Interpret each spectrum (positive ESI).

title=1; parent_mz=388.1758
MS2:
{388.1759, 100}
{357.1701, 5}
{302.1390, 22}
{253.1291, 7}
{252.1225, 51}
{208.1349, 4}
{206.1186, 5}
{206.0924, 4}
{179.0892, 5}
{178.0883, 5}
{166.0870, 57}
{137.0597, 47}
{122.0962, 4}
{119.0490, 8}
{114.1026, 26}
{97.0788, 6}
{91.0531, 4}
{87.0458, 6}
Tentative composition C21H26NO6+. Retention 3.5 min.
Assigned peaks: 388.1759 C21H26NO6+ precursor; 302.1390 C17H20NO4+ loss of C4H6O2; 252.1225 C13H18NO4+; 206.1186 C12H16NO2+; 166.0870 C9H12NO2+; 122.0962 C8H12N+; 119.0490 C8H7O+

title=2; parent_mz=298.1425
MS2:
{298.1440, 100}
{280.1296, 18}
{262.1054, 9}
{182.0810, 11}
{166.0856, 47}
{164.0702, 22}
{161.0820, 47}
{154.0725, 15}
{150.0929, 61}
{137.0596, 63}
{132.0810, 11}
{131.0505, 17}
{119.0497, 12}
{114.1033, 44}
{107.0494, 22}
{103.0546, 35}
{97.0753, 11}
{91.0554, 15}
By mass alone: 161.0820 C8H9N4+, 132.0810 C9H10N+, 107.0494 C7H7O+, 103.0546 C8H7+. Retention 3.4 min.

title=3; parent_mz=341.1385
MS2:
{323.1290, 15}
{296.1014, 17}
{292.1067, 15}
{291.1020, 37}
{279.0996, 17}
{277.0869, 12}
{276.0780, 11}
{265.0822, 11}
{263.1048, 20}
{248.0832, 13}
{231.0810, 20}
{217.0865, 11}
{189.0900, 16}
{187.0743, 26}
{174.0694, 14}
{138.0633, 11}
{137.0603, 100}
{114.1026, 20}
Precursor loses H2O to 323.1290. By mass alone: 114.1026 C5H12N3+. Retention 3.4 min.

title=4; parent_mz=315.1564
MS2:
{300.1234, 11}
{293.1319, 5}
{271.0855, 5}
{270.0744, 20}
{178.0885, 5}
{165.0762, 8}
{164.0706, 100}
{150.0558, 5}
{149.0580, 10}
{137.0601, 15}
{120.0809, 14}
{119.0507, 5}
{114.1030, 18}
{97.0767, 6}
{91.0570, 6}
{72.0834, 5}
By mass alone: 120.0809 C8H10N+, 114.1030 C5H12N3+. Retention 3.7 min.

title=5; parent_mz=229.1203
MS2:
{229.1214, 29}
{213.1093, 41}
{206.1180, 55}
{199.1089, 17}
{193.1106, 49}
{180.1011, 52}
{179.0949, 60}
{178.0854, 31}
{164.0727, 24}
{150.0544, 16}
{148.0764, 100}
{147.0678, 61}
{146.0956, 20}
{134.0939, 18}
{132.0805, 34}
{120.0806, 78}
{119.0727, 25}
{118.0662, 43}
Precursor loses CH2O to 199.1089. By mass alone: 120.0806 C8H10N+. Possible markers: 120.0806 (phenylalanine immonium). Retention 3.6 min.

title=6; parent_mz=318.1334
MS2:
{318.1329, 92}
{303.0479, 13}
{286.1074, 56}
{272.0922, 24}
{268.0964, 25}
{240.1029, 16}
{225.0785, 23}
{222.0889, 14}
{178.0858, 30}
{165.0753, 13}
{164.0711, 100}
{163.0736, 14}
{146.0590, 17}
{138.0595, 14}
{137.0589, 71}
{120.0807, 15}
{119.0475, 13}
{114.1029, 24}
C17H20NO5+; most likely C17H19NO5 as [M+H]+. No structure assigned. Retention 4.0 min.
Assigned peaks: 318.1329 C17H20NO5+ precursor; 286.1074 C16H16NO4+ loss of CH4O; 272.0922 C15H14NO4+ loss of C2H6O; 268.0964 C16H14NO3+ loss of CH6O2; 240.1029 C15H14NO2+ loss of C2H6O3; 225.0785 C14H11NO2+•; 222.0889 C12H14O4+•; 178.0858 C10H12NO2+; 164.0711 C9H10NO2+; 120.0807 C8H10N+

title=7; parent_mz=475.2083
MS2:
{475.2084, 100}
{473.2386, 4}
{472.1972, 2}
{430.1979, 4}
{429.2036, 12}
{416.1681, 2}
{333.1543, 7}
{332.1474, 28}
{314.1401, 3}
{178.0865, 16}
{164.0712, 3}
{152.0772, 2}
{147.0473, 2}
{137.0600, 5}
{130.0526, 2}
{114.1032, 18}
Precursor loses CH2O2 to 429.2036. Retention 3.3 min.

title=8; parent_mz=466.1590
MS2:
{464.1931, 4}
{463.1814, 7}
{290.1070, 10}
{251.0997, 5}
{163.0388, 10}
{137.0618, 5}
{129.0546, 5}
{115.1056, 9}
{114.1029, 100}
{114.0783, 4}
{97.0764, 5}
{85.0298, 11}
By mass alone: 114.1029 C5H12N3+. Ranked ion formulas (unconfirmed): C22H25N3NaO7+ 0.10. Retention 3.4 min.

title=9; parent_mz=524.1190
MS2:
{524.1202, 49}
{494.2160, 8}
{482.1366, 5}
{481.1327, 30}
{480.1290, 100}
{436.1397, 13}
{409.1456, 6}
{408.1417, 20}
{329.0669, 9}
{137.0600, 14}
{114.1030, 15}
Precursor loses CO2 to 480.1290. By mass alone: 114.1030 C5H12N3+. Retention 4.1 min.

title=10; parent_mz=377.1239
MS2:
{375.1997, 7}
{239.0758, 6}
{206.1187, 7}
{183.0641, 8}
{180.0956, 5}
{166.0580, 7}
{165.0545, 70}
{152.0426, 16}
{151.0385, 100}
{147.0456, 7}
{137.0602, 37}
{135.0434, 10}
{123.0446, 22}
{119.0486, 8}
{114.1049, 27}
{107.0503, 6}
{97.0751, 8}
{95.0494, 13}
Tentative composition C19H21O8+. Retention 3.7 min.
Assigned peaks: 239.0758 C8H15O8+; 165.0545 C9H9O3+; 151.0385 C8H7O3+; 135.0434 C8H7O2+; 123.0446 C7H7O2+; 119.0486 C8H7O+; 95.0494 C6H7O+

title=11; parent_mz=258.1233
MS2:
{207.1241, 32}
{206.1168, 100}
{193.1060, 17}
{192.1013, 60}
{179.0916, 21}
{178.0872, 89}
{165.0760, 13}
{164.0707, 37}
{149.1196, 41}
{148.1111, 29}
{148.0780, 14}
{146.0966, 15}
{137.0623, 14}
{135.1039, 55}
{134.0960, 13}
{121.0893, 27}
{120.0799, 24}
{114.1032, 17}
By mass alone: 146.0966 C10H12N+, 134.0960 C9H12N+. Retention 3.3 min.

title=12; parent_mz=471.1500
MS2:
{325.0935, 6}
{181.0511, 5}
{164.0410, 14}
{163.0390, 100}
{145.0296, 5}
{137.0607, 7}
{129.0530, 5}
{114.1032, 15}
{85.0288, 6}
C21H27O12+; most likely C21H26O12 as [M+H]+. No structure assigned. Retention 3.9 min.
Assigned peaks: 163.0390 C9H7O3+; 85.0288 C4H5O2+

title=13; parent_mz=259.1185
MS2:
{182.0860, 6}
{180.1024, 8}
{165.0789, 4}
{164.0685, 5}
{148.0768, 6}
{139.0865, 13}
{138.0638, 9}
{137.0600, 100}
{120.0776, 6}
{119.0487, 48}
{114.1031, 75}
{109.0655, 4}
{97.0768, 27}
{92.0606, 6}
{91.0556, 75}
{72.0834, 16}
By mass alone: 139.0865 C7H11N2O+, 114.1031 C5H12N3+. Retention 3.3 min.

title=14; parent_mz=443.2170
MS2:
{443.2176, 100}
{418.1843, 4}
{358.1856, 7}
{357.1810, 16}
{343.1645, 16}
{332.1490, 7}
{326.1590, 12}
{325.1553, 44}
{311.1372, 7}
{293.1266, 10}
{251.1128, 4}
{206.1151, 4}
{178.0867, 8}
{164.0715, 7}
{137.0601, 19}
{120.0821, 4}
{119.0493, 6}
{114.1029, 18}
By mass alone: 114.1029 C5H12N3+. Retention 4.0 min.

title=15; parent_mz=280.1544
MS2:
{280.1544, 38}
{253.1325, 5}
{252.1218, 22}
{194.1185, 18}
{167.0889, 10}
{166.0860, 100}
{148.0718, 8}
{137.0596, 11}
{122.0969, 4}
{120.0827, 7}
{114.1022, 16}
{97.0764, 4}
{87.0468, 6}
By mass alone: 114.1022 C5H12N3+. Ranked ion formulas (unconfirmed): C15H22NO4+ 0.37. Retention 3.3 min.

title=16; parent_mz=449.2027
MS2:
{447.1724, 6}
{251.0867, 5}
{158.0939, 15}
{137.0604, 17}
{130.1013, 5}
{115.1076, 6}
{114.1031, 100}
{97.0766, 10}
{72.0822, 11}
By mass alone: 114.1031 C5H12N3+, 97.0766 C5H9N2+. Retention 3.4 min.

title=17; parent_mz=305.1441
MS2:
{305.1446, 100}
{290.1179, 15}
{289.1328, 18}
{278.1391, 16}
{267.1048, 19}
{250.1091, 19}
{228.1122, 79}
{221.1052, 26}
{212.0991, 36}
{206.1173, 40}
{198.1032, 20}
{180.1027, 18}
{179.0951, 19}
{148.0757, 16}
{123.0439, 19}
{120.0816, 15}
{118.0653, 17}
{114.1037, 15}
By mass alone: 118.0653 C8H8N+. Retention 3.6 min.

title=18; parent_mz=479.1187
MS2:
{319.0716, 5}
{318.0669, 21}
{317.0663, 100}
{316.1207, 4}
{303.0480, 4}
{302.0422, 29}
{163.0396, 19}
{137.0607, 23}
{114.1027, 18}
Tentative composition C22H23O12+. The call may need more than this one scan. Retention 3.9 min.
Assigned peaks: 317.0663 C16H13O7+; 302.0422 C15H10O7+•; 163.0396 C9H7O3+

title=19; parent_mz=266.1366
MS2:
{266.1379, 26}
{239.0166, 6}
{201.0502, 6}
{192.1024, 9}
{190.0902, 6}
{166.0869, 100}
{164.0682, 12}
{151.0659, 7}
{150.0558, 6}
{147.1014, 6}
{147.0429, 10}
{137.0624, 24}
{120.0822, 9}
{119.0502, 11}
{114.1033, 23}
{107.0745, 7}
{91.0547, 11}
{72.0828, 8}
By mass alone: 147.1014 C7H15O3+. Retention 3.2 min.

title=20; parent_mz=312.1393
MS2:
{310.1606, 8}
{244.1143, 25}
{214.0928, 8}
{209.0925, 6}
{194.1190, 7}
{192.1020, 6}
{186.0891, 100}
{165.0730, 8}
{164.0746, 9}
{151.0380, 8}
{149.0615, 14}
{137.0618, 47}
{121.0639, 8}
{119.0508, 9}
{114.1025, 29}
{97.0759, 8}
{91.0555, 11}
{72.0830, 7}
By mass alone: 114.1025 C5H12N3+, 97.0759 C5H9N2+. Retention 3.9 min.

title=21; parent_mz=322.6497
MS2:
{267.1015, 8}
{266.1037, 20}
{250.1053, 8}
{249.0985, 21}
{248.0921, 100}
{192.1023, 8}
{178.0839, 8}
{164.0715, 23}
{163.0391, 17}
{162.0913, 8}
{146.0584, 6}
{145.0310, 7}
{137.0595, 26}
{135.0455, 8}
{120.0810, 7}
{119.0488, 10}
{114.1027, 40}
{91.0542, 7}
By mass alone: 120.0810 C8H10N+, 119.0488 C8H7O+, 114.1027 C5H12N3+, 91.0542 C7H7+. Retention 3.6 min.

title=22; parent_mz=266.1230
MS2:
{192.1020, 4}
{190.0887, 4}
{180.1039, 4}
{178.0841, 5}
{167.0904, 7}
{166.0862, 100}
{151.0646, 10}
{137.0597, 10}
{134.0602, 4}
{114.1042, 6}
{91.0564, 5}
Ranked ion formulas (unconfirmed): C10H20NO7+ 0.28. Retention 3.2 min.

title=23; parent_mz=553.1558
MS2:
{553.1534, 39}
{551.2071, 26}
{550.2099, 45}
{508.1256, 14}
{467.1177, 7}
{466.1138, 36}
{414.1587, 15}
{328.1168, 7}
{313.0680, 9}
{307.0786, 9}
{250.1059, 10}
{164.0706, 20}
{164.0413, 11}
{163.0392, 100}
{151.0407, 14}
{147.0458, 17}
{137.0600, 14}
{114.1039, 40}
No confident match or formula. Retention 4.1 min.

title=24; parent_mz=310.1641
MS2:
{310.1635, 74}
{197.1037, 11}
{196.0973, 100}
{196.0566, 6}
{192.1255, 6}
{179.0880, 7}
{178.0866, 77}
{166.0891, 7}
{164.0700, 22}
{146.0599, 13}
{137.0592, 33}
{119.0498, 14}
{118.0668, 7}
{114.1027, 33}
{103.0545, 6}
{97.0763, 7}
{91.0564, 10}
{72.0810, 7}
Tentative composition C16H24NO5+. Retention 3.6 min.
Assigned peaks: 310.1635 C16H24NO5+ precursor; 196.0973 C10H14NO3+; 178.0866 C10H12NO2+; 164.0700 C9H10NO2+; 146.0599 C9H8NO+; 119.0498 C8H7O+; 103.0545 C8H7+; 72.0810 C4H10N+

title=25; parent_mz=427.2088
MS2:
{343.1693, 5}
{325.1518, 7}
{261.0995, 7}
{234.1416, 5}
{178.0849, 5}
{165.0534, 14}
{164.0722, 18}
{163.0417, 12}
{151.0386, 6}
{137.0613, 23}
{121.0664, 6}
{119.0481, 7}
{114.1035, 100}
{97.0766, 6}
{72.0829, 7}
By mass alone: 151.0386 C8H7O3+, 97.0766 C5H9N2+. Retention 3.7 min.

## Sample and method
Source given for the study: food metagenome
Mass spectrometer: maXis
Preparation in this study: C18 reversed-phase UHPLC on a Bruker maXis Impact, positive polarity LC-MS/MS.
Method: maXis Impact C18 RP-UHPLC positive mode
Setting: food
Material: olive
Study: GFOP CMI workshop test data
Keywords: CMI workshop
MassIVE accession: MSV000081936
